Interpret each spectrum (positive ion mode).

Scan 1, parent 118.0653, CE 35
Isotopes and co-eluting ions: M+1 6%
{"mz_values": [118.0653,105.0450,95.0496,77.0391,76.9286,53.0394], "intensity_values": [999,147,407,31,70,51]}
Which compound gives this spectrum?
Best ion formula, uncertain: C8H8N+. Retention time: 635 s.

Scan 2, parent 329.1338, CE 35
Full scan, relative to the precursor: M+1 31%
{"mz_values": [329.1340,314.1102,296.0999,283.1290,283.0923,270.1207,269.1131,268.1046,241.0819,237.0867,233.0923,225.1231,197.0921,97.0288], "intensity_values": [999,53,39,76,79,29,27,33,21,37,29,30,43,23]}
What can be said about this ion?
[M+H]+ of C14H20N2O7; best candidate, uncertain: CC=C(NC1=C(OC)C(=NCC(=O)O)CC(O)(CO)C1)C(=O)O. Retention time: 636 s.
Candidates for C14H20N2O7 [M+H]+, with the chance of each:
CC=C(NC1=C(OC)C(=NCC(=O)O)CC(O)(CO)C1)C(=O)O 0.57
COC1=C(NCC(=O)O)CC(=CO)C=C1NC(C(=O)O)C(C)O 0.09
other 0.34
Peak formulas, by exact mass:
329.1340 precursor
283.1290 C13H19N2O5+ (CH2O2 lost)
283.0923 C12H15N2O6+ (C2H6O lost)
269.1131 C12H17N2O5+ (C2H4O2 lost)
241.0819 C10H13N2O5+ (C4H8O2 lost)
237.0867 C11H13N2O4+ (C3H8O3 lost)
233.0923 C12H13N2O3+ (C2H8O4 lost)
225.1231 C11H17N2O3+ (C3H4O4 lost)
197.0921 C9H13N2O3+ (C5H8O4 lost)
97.0288 C5H5O2+

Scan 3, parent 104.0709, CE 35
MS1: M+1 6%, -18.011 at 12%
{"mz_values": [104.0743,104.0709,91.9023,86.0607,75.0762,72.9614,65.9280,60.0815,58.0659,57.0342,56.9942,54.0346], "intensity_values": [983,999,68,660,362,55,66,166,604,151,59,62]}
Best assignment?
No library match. Formula: undetermined. Mass differences fit H2O to 86.0607, CO2 to 60.0815, CH2O2 to 58.0659. Low-mass fragments fit 86.0607 C4H8NO+. Retention time: 637 s.

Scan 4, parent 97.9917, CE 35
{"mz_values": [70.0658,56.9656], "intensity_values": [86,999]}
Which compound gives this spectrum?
Reads as inorganic or metal-containing ion. Retention time: 638 s.

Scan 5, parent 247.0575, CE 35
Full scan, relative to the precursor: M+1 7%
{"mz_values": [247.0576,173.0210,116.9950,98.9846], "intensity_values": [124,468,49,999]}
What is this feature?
Likely glycero-3-phospho-(1'-glycerol), O=P(O)(OCC(O)CO)OCC(O)CO (C6H15O8P, [M+H]+). Retention time: 639 s.
Candidates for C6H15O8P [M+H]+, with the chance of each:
glycero-3-phospho-(1'-glycerol), O=P(O)(OCC(O)CO)OCC(O)CO 0.72
O=P(O)(OCC(O)CO)OC(CO)CO 0.04
other 0.24
Peak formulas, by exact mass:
247.0576 precursor
173.0210 C3H10O6P+ (C3H6O2 lost)
98.9846 H4O4P+ (C6H12O4 lost)

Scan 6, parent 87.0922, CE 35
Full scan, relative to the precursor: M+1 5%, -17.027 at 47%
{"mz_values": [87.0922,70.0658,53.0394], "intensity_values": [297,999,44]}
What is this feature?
Likely formula C4H10N2 ([M+H]+, ion C4H11N2+). Retention time: 640 s.
Peak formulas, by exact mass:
87.0922 precursor
70.0658 C4H8N+ (NH3 lost)

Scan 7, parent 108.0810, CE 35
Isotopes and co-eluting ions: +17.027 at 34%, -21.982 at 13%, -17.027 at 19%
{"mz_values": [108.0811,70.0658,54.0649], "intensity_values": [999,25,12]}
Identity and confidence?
Best ion formula, uncertain: C7H10N+. This scan alone may not settle the call. Retention time: 643 s.
Candidates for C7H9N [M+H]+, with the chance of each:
1,4-dihydroazocine, C1=CCC=CNC=C1 0.19
1-azabicyclo[3.2.1]octa-2,5-diene, C1=CN2CC=C(C1)C2 0.08
4-methyl-1-azacyclohepta-1,2,6-triene, CC1C=C=NC=CC1 0.08
tricyclo[3.2.0.02,4]hept-5-en-6-amine, NC1=C2C(C1)C1CC21 0.05
other 0.60
Peak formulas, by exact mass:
108.0811 precursor
70.0658 C4H8N+ (C3H2 lost)

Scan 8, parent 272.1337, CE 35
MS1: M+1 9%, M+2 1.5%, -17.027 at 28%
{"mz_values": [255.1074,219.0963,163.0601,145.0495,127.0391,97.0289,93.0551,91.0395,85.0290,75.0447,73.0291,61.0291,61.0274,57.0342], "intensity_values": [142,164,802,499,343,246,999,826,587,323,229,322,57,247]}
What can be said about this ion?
[M+NH4]+ of C9H18O8; a weak lead is 2-(alpha-galactosyl)glycerol, OCC(CO)OC1OC(CO)C(O)C(O)C1O or something close to it. Retention time: 644 s.
Candidates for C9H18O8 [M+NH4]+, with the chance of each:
2-(alpha-galactosyl)glycerol, OCC(CO)OC1OC(CO)C(O)C(O)C1O 0.61
OCC(O)COC1OC(CO)C(O)C(O)C1O 0.19
other 0.20
Peak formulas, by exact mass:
255.1074 C9H19O8+ (NH3 lost)
163.0601 C6H11O5+ (C3H11NO3 lost)
145.0495 C6H9O4+ (C3H13NO4 lost)
127.0391 C6H7O3+ (C3H15NO5 lost)
97.0289 C5H5O2+ (C4H17NO6 lost)
93.0551 C3H9O3+ (C6H13NO5 lost)
91.0395 C3H7O3+ (C6H15NO5 lost)
85.0290 C4H5O2+ (C5H17NO6 lost)
75.0447 C3H7O2+ (C6H15NO6 lost)
73.0291 C3H5O2+ (C6H17NO6 lost)
61.0291 C2H5O2+
57.0342 C3H5O+

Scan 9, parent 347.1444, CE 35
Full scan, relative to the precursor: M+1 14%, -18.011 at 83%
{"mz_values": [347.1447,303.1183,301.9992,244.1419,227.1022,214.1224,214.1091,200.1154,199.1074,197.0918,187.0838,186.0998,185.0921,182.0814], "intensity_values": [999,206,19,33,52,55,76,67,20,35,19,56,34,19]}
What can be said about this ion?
Likely Porphyra-334, COC1=C(NC(C(=O)O)C(C)O)CC(O)(CO)CC1=NCC(=O)O (C14H22N2O8, [M+H]+). Retention time: 644 s.

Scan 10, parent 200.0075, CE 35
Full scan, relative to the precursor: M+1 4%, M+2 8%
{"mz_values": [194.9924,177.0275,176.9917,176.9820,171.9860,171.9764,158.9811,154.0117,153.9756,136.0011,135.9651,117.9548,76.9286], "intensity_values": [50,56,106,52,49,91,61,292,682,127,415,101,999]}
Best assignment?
Reads as inorganic or metal-containing ion. Retention time: 646 s.

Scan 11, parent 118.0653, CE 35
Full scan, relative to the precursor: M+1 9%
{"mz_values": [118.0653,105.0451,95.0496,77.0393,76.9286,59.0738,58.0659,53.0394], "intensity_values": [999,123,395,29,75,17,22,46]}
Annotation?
Best ion formula, uncertain: C8H8N+. Retention time: 646 s.

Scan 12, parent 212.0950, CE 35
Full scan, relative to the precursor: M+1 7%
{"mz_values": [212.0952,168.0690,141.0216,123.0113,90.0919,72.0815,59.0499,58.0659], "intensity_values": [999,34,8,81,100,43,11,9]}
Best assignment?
Ion formula C7H18NO4S+; adduct and structure open. Retention time: 647 s.
Candidates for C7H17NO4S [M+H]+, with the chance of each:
C[N+](C)(CCO)CCCS(=O)(=O)[O-] 0.30
other 0.70
Peak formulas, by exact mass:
212.0952 precursor
168.0690 C5H14NO3S+ (C2H4O lost)
141.0216 C3H9O4S+ (C4H9N lost)
123.0113 C3H7O3S+ (C4H11NO lost)
90.0919 C4H12NO+ (C3H6O3S lost)
72.0815 C4H10N+ (C3H8O4S lost)
59.0499 C3H7O+ (C4H11NO3S lost)
58.0659 C3H8N+ (C4H10O4S lost)

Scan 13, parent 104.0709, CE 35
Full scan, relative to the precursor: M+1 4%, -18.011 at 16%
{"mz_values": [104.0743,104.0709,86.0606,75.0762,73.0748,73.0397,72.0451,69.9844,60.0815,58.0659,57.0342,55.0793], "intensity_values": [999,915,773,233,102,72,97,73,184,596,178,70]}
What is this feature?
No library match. Formula: undetermined. Mass differences fit H2O to 86.0606, CH4O to 72.0451, CO2 to 60.0815, CH2O2 to 58.0659. Low-mass fragments fit 86.0606 C4H8NO+, 73.0397 C2H5N2O+, 72.0451 C3H6NO+. Retention time: 649 s.

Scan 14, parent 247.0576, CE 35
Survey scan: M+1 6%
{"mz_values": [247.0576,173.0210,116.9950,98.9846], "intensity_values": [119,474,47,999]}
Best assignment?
Likely glycero-3-phospho-(1'-glycerol), O=P(O)(OCC(O)CO)OCC(O)CO (C6H15O8P, [M+H]+). Retention time: 650 s.
Candidates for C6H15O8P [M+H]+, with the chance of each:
glycero-3-phospho-(1'-glycerol), O=P(O)(OCC(O)CO)OCC(O)CO 0.72
O=P(O)(OCC(O)CO)OC(CO)CO 0.04
other 0.24
Peak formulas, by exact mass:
247.0576 precursor
173.0210 C3H10O6P+ (C3H6O2 lost)
98.9846 H4O4P+ (C6H12O4 lost)

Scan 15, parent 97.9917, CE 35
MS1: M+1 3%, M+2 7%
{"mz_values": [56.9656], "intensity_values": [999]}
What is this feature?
Reads as inorganic or metal-containing ion. Retention time: 650 s.

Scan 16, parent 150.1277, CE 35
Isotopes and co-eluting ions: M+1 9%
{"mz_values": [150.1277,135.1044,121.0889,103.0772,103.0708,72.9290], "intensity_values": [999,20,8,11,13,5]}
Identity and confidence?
Best ion formula, uncertain: C10H16N+. Retention time: 650 s.

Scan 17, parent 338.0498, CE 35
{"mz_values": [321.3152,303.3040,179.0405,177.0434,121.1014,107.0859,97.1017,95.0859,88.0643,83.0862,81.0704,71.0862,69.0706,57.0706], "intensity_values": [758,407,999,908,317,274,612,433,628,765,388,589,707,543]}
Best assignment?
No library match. Formula: undetermined. Low-mass fragments fit 121.1014 C9H13+, 107.0859 C8H11+, 97.1017 C7H13+, 95.0859 C7H11+, 83.0862 C6H11+, 81.0704 C6H9+, 71.0862 C5H11+, 69.0706 C5H9+. Retention time: 651 s.

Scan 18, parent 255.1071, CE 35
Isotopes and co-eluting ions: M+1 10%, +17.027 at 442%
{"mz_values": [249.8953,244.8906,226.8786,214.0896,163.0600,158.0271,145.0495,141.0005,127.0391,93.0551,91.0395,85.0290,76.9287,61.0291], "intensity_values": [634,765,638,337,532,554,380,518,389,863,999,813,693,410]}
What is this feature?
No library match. Formula: undetermined. Mass differences fit C6H10O5 to 93.0551. Low-mass fragments fit 93.0551 C3H9O3+, 91.0395 C3H7O3+, 85.0290 C4H5O2+. Retention time: 651 s.

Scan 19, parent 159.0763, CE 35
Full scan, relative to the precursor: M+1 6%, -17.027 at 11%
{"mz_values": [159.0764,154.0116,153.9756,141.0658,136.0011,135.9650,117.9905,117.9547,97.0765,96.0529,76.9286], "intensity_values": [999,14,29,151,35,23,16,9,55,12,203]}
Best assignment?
Best ion formula, uncertain: C6H11N2O3+. Retention time: 653 s.

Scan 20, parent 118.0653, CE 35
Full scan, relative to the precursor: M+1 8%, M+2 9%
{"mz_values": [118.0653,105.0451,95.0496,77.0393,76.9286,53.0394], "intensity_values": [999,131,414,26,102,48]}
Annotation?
Best ion formula, uncertain: C8H8N+. Retention time: 657 s.

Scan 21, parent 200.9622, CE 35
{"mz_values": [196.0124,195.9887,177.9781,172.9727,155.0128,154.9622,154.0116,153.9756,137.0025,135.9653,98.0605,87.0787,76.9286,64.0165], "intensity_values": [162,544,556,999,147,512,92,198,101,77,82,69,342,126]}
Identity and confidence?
Reads as inorganic or metal-containing ion. Retention time: 658 s.

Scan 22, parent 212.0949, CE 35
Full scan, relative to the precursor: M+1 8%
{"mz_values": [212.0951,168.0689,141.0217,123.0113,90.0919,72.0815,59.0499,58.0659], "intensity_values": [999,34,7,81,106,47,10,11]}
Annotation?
Ion formula C7H18NO4S+; adduct and structure open. Likely class: Organic sulfonic acids and derivatives. Retention time: 660 s.
Candidates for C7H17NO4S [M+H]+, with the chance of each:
C[N+](C)(CCO)CCCS(=O)(=O)[O-] 0.30
other 0.70
Peak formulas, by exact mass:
212.0951 precursor
168.0689 C5H14NO3S+ (C2H4O lost)
141.0217 C3H9O4S+ (C4H9N lost)
123.0113 C3H7O3S+ (C4H11NO lost)
90.0919 C4H12NO+ (C3H6O3S lost)
72.0815 C4H10N+ (C3H8O4S lost)
59.0499 C3H7O+ (C4H11NO3S lost)
58.0659 C3H8N+ (C4H10O4S lost)

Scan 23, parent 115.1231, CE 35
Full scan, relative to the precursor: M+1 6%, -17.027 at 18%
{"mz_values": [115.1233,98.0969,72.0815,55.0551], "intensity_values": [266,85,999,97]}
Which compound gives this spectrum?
Likely formula C6H14N2 ([M+H]+, ion C6H15N2+). Retention time: 661 s.
Candidates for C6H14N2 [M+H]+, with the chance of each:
2,4,5-trimethylimidazolidine, CC1NC(C)C(C)N1 0.05
2-methyl-1,3-diazepane, CC1NCCCCN1 0.04
N'-ethenylbutane-1,4-diamine, C=CNCCCCN 0.04
2-(aziridin-1-yl)-2-methylpropan-1-amine, CC(C)(CN)N1CC1 0.03
other 0.84
Peak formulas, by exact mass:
115.1233 precursor
98.0969 C6H12N+ (NH3 lost)
72.0815 C4H10N+ (C2H5N lost)
55.0551 C4H7+ (C2H8N2 lost)

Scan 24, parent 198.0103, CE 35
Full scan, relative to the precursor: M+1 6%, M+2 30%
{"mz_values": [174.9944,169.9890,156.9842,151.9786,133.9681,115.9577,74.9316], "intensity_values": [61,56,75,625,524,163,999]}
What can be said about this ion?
Reads as inorganic or metal-containing ion. Retention time: 662 s.

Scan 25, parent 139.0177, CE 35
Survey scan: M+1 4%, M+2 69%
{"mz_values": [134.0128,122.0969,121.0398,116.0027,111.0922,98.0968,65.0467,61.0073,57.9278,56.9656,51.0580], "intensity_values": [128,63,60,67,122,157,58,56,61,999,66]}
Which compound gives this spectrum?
Reads as calcium adduct ion (CaC4H7N2O+). Retention time: 662 s.

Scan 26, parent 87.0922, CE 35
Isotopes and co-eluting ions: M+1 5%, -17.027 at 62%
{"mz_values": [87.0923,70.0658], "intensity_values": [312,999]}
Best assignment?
Likely formula C4H10N2 ([M+H]+, ion C4H11N2+). Retention time: 663 s.
Candidates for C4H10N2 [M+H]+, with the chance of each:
2-methylprop-1-ene-1,1-diamine, CC(C)=C(N)N 0.11
1-imino-2-methylpropan-2-amine, CC(C)(N)C=N 0.04
but-3-ene-1,1-diamine, C=CCC(N)N 0.04
2-(methylideneamino)propan-2-amine, C=NC(C)(C)N 0.04
pyrrolidin-3-amine, NC1CCNC1 0.03
other 0.74
Peak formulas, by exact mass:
87.0923 precursor
70.0658 C4H8N+ (NH3 lost)

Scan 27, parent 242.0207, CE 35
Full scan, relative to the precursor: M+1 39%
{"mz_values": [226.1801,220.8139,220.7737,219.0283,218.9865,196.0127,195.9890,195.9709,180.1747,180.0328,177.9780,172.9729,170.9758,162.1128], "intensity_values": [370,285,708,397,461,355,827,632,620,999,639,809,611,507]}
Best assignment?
Reads as inorganic or metal-containing ion. This scan alone may not settle the call. Retention time: 664 s.

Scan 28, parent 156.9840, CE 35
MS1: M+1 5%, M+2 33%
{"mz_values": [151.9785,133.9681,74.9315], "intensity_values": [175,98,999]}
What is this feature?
Reads as inorganic or metal-containing ion. Retention time: 665 s.

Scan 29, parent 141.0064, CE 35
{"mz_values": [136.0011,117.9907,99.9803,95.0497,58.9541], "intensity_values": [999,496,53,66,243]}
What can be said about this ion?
Reads as magnesium adduct ion (MgC4H6N2Cl+). The spectrum may be mixed. Retention time: 665 s.

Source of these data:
MS platform: Q Exactive
Run type: pooled QC
Method: HILIC positive mode DDA
Run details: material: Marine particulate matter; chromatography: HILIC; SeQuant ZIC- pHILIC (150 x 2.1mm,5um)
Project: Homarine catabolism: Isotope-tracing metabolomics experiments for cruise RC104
